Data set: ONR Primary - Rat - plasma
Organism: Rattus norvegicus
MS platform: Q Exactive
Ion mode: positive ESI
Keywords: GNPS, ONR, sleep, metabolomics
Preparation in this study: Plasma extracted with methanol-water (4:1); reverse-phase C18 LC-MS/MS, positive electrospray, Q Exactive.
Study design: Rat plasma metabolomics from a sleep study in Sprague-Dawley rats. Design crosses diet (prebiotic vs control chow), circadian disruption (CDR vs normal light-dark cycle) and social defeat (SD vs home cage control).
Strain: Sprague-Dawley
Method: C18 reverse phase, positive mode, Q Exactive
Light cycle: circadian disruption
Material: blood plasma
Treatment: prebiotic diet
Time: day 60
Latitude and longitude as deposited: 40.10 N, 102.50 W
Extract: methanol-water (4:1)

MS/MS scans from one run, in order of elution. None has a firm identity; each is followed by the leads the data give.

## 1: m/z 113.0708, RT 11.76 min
55.0547 2
59.0607 2
60.0448 1
69.0450 61 C3H5N2+ (loss of C2H4O)
70.0483 1
71.9296 2
72.0811 4
72.9374 10
83.0605 31 C4H7N2+ (loss of CH2O)
84.0638 1
90.9477 4
95.0603 1
108.9584 1
113.0709 100 C5H9N2O+ (precursor)
Call: Likely formula C5H8N2O ([M+H]+, ion C5H9N2O+).

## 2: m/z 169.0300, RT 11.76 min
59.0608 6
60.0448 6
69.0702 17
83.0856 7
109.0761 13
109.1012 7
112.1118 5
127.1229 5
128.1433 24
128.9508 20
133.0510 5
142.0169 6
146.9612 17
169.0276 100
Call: Formula: undetermined. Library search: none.

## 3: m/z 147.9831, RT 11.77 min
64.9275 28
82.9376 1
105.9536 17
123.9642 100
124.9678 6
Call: Reads as inorganic or metal-containing ion.
